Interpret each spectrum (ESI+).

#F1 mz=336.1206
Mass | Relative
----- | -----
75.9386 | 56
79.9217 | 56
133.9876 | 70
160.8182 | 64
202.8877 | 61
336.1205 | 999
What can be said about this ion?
Best ion formula, uncertain: C18H19NNaO4+. Retention time: 172 s.

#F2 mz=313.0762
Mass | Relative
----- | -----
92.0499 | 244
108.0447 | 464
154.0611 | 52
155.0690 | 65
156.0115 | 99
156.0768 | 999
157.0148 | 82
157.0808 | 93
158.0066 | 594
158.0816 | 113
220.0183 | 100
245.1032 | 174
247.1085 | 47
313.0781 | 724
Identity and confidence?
Candidate ion formulas, none certain: C12H14FN4O3S+, score 0.14. Small ions: 156.0768 C6H10N3O2+, 154.0611 C6H8N3O2+, 108.0447 C6H6NO+, 92.0499 C6H6N+. Retention time: 194 s.

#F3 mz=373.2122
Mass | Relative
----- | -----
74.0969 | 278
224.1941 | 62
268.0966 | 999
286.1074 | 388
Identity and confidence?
Candidate ion formulas, none certain: C21H29N2O4+, score 0.23. Small ions: 74.0969 C4H12N+. Retention time: 272 s.

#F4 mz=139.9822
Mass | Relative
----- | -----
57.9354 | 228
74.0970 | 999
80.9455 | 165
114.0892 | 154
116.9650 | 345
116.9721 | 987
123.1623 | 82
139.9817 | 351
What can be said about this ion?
Reads as inorganic or metal-containing ion. Estimated probability 0.80. Retention time: 273 s.

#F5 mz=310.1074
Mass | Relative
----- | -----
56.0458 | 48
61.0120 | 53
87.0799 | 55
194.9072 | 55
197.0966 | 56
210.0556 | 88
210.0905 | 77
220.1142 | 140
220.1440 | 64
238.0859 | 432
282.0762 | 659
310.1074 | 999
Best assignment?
Best ion formula, uncertain: C18H16NO4+. Estimated probability 0.58. Retention time: 309 s.
Annotated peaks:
  m/z 197.0966 C14H13O+
  m/z 210.0556 C13H8NO2+
  m/z 238.0859 C15H12NO2+ (C3H4O2 lost)
  m/z 282.0762 C16H12NO4+ (C2H4 lost)
  m/z 310.1074 C18H16NO4+ (precursor)

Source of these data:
Acquired on: Q Exactive HF
Sample metadata: method: C18 LC-MS positive mode, Q Exactive HF, DDA; run type: pooled QC
Title: Botrytis-Bacillus - Interaction
